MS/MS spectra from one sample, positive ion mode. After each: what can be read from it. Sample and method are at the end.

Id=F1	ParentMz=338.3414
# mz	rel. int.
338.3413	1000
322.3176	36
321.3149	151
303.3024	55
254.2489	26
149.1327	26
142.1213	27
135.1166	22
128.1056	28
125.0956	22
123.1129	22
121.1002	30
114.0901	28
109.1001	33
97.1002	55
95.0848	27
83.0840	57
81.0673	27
A weak lead: FA 22:1 amide, C22H43NO, [M+H]+. Confidence 0.50. RT 499 s.
Peaks: 338.3413 precursor; 321.3149 C22H41O+ (loss of NH3); 303.3024 C22H39+ (loss of H2O + NH3); 149.1327 C11H17+; 142.1213 C8H16NO+; 135.1166 C10H15+; 128.1056 C7H14NO+; 125.0956 C8H13O+; 121.1002 C9H13+; 114.0901 C6H12NO+; 109.1001 C8H13+; 97.1002 C7H13+; 95.0848 C7H11+

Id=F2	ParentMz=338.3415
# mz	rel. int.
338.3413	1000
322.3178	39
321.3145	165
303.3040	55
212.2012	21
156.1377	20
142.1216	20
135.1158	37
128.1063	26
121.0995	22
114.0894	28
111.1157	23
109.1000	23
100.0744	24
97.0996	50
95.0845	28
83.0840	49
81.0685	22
A weak lead: FA 22:1 amide, C22H43NO, [M+H]+. Confidence 0.51. RT 500 s.
Peaks: 338.3413 precursor; 321.3145 C22H41O+ (loss of NH3); 303.3040 C22H39+ (loss of H2O + NH3); 156.1377 C9H18NO+; 142.1216 C8H16NO+; 135.1158 C10H15+; 128.1063 C7H14NO+; 111.1157 C8H15+; 109.1000 C8H13+; 100.0744 C5H10NO+; 95.0845 C7H11+; 81.0685 C6H9+

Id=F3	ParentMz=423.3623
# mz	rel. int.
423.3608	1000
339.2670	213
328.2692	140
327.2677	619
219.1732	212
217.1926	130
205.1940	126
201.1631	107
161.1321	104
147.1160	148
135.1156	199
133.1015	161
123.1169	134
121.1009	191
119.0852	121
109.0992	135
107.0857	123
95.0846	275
Ion C30H47O+, likely [M+H]+ of C30H46O; structure open. Confidence 0.82. RT 500 s.
Peaks: 423.3608 precursor; 339.2670 C24H35O+ (loss of C6H12); 327.2677 C23H35O+ (loss of C7H12); 219.1732 C15H23O+; 205.1940 C15H25+; 201.1631 C15H21+; 161.1321 C12H17+; 147.1160 C11H15+; 135.1156 C10H15+; 133.1015 C10H13+; 123.1169 C9H15+; 121.1009 C9H13+; 119.0852 C9H11+; 107.0857 C8H11+; 95.0846 C7H11+

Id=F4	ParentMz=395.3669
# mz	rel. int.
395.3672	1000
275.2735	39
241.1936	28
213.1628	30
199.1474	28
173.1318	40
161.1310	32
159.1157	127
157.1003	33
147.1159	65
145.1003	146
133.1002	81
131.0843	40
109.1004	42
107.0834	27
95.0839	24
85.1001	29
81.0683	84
Ion formula probably C29H47+. Class: Steroids and steroid derivatives. Confidence 0.88. RT 500 s.
Peaks: 395.3672 precursor; 241.1936 C18H25+; 213.1628 C16H21+; 199.1474 C15H19+; 173.1318 C13H17+; 161.1310 C12H17+; 159.1157 C12H15+; 157.1003 C12H13+; 147.1159 C11H15+; 145.1003 C11H13+; 133.1002 C10H13+; 131.0843 C10H11+; 109.1004 C8H13+; 85.1001 C6H13+
Candidates, with the chance of each: Ikshusterol, CCC(CCC(C)C1CCC2C3C(O)C=C4CC(O)CCC4(C)C3CCC12C)C(C)C as [M+H-2H2O]+, p=0.19; Stigmast-4-ene-3,6-diol, CCC(CCC(C)C1CCC2C3CC(O)C4=CC(O)CCC4(C)C3CCC12C)C(C)C as [M+H-2H2O]+, p=0.04; CCC(CCC(C)C1CCC2C3C=CC4=CC=CCC4(C)C3CCC12C)C(C)C as [M+H]+, p=0.04; other, p=0.73

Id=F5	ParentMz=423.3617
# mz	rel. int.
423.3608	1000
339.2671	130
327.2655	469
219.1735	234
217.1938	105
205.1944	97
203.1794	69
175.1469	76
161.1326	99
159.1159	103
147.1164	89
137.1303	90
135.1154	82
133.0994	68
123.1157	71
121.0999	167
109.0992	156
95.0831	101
Ion C30H47O+, likely [M+H]+ of C30H46O; structure open. Confidence 0.84. RT 501 s.
Peaks: 423.3608 precursor; 339.2671 C24H35O+ (loss of C6H12); 327.2655 C23H35O+ (loss of C7H12); 219.1735 C15H23O+; 217.1938 C16H25+; 205.1944 C15H25+; 203.1794 C15H23+; 175.1469 C13H19+; 161.1326 C12H17+; 159.1159 C12H15+; 147.1164 C11H15+; 135.1154 C10H15+; 123.1157 C9H15+; 121.0999 C9H13+

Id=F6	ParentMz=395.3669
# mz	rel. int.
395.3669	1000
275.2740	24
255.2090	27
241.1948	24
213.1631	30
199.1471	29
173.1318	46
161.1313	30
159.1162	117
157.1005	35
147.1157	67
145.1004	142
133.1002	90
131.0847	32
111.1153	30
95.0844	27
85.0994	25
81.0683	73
Ion formula probably C29H47+. Class: Steroids and steroid derivatives. Confidence 0.88. RT 501 s.
Peaks: 395.3669 precursor; 255.2090 C19H27+; 241.1948 C18H25+; 213.1631 C16H21+; 199.1471 C15H19+; 173.1318 C13H17+; 161.1313 C12H17+; 159.1162 C12H15+; 157.1005 C12H13+; 147.1157 C11H15+; 145.1004 C11H13+; 133.1002 C10H13+; 131.0847 C10H11+; 95.0844 C7H11+
Candidates, with the chance of each: Ikshusterol, CCC(CCC(C)C1CCC2C3C(O)C=C4CC(O)CCC4(C)C3CCC12C)C(C)C as [M+H-2H2O]+, p=0.19; Stigmast-4-ene-3,6-diol, CCC(CCC(C)C1CCC2C3CC(O)C4=CC(O)CCC4(C)C3CCC12C)C(C)C as [M+H-2H2O]+, p=0.04; CCC(CCC(C)C1CCC2C3C=CC4=CC=CCC4(C)C3CCC12C)C(C)C as [M+H]+, p=0.04; other, p=0.73

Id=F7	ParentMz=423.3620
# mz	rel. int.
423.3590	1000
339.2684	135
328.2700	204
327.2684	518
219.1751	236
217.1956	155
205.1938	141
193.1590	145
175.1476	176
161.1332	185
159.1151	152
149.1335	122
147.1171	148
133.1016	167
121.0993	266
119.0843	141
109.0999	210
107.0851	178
Ion C30H47O+, likely [M+H]+ of C30H46O; structure open. RT 502 s.

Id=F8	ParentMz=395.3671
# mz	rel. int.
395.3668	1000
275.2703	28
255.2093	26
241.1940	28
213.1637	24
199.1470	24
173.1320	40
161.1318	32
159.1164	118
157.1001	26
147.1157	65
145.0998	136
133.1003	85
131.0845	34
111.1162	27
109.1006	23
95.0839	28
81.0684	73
Ion formula probably C29H47+. Class: Steroids and steroid derivatives. Confidence 0.88. RT 502 s.
Peaks: 395.3668 precursor; 255.2093 C19H27+; 241.1940 C18H25+; 213.1637 C16H21+; 199.1470 C15H19+; 173.1320 C13H17+; 161.1318 C12H17+; 159.1164 C12H15+; 157.1001 C12H13+; 147.1157 C11H15+; 145.0998 C11H13+; 133.1003 C10H13+; 131.0845 C10H11+; 111.1162 C8H15+; 109.1006 C8H13+
Candidates, with the chance of each: Ikshusterol, CCC(CCC(C)C1CCC2C3C(O)C=C4CC(O)CCC4(C)C3CCC12C)C(C)C as [M+H-2H2O]+, p=0.19; Stigmast-4-ene-3,6-diol, CCC(CCC(C)C1CCC2C3CC(O)C4=CC(O)CCC4(C)C3CCC12C)C(C)C as [M+H-2H2O]+, p=0.04; CCC(CCC(C)C1CCC2C3C=CC4=CC=CCC4(C)C3CCC12C)C(C)C as [M+H]+, p=0.04; other, p=0.73

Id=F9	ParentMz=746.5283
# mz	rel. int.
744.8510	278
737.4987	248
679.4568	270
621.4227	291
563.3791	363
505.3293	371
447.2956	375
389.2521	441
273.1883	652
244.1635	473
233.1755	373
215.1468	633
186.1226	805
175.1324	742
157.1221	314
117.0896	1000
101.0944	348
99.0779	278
Low-mass fragments fit 157.1221 C9H17O2+. Formula: undetermined. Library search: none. RT 503 s.

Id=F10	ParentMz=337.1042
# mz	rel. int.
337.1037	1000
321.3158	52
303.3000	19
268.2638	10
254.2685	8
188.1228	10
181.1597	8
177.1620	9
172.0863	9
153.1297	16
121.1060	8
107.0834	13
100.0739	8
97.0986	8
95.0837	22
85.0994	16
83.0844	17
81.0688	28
Ion formula probably C18H18NaO5+. RT 504 s.

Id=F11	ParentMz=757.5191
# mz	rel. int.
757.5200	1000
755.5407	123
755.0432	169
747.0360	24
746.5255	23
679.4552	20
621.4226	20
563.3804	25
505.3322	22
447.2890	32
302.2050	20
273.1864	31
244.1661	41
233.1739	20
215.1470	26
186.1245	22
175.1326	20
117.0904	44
Ion formula probably C41H75NO9P+. What was isolated is the M+1 isotope of that ion. RT 505 s.

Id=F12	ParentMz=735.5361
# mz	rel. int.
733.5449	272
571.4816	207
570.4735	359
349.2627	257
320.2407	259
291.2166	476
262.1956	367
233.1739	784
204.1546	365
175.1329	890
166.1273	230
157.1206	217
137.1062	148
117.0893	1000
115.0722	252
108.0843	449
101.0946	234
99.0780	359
Low-mass fragments fit 137.1062 C8H13N2+. Formula: undetermined. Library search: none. RT 505 s.

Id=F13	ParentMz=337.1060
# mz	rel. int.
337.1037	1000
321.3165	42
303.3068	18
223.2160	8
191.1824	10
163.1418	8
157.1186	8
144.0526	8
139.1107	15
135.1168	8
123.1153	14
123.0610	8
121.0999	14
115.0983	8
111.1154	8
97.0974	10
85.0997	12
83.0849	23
Ion formula probably C18H18NaO5+. A better scan would help confirm this. RT 505 s.

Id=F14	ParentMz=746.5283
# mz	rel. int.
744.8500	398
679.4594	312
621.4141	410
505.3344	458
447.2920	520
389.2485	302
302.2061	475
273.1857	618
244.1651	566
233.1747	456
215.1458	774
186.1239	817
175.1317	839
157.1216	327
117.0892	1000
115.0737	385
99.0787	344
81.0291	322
Low-mass fragments fit 157.1216 C9H17O2+. Formula: undetermined. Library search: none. RT 506 s.

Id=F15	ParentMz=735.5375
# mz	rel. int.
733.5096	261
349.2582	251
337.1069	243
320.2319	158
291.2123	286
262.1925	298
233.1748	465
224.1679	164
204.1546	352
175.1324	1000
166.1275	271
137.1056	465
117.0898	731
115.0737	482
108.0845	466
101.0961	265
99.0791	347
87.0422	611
Low-mass fragments fit 101.0961 C6H13O+. Formula: undetermined. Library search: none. RT 507 s.

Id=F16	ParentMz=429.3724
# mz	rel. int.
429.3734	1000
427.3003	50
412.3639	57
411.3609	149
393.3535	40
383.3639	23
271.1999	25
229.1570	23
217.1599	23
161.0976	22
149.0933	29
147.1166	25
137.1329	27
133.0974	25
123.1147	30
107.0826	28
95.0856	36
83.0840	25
Precursor loses H2O to 411.3609. Low-mass fragments fit 147.1166 C11H15+, 95.0856 C7H11+. Formula: undetermined. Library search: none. RT 509 s.

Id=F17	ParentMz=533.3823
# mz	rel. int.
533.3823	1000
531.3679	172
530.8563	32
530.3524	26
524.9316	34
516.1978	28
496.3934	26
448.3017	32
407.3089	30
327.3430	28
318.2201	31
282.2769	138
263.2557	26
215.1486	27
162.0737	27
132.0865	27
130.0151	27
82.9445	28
Formula: undetermined. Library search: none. RT 510 s.

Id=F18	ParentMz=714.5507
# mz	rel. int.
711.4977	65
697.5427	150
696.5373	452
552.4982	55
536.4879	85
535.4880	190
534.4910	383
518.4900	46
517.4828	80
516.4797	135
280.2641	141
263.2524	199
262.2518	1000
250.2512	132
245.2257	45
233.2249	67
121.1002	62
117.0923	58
A weak lead: HexCer 34:2;O3, C40H75NO9, [M+H]+. Confidence 0.59. RT 510 s.
Peaks: 696.5373 C40H74NO8+ (loss of H2O); 552.4982 C34H66NO4+; 518.4900 C34H64NO2+; 262.2518 C18H32N+; 250.2512 C17H32N+; 245.2257 C18H29+; 233.2249 C17H29+; 121.1002 C9H13+

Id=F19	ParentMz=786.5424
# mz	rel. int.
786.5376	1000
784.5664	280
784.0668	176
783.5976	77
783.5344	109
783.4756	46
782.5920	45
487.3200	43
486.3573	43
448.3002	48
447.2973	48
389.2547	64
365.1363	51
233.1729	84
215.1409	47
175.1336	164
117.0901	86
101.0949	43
Ion formula probably C46H77NO7P+. A better scan would help confirm this. RT 511 s.

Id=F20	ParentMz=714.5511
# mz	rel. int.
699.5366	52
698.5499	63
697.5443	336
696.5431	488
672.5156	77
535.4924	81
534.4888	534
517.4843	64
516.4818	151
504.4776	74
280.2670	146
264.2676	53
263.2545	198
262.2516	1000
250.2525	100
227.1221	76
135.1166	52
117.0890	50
The ion is C40H76NO9+. A better scan would help confirm this. RT 511 s.

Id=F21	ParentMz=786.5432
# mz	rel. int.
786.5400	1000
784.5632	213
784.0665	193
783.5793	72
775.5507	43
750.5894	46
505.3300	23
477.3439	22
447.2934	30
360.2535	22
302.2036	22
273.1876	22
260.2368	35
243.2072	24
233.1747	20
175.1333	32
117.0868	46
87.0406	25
Ion formula probably C46H77NO7P+. A better scan would help confirm this. RT 511 s.

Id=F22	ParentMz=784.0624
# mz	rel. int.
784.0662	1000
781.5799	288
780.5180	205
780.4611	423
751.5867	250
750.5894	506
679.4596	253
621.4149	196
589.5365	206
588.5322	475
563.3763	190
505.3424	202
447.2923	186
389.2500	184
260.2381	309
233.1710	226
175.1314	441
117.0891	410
Formula: undetermined. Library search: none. RT 512 s.

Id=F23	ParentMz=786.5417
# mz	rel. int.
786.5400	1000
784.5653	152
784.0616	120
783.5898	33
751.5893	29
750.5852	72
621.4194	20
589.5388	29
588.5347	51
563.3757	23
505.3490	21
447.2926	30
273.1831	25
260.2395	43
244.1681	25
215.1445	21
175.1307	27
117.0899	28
Ion formula probably C46H77NO7P+. A better scan would help confirm this. RT 513 s.

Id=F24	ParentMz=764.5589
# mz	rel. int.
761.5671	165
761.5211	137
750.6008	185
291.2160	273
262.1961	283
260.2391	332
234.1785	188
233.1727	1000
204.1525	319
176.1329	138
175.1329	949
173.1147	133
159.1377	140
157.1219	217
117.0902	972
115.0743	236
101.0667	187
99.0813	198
A weak lead: PC O-36:6, C44H78NO7P, [M+H]+. A better scan would help confirm this. Confidence 0.69. RT 513 s.
Peaks: 233.1727 C12H25O4+; 175.1329 C9H19O3+; 159.1377 C9H19O2+; 157.1219 C9H17O2+; 117.0902 C6H13O2+; 115.0743 C6H11O2+

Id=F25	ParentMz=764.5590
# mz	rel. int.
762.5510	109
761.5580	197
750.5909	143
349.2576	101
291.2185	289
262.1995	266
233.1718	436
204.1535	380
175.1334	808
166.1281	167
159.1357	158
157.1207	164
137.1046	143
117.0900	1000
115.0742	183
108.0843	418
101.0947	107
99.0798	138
Ion formula probably C44H79NO7P+. A better scan would help confirm this. RT 514 s.

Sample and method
Organism: Homo sapiens
Instrument: maXis
Material: feces
Data set: Danone fermentation study
Repository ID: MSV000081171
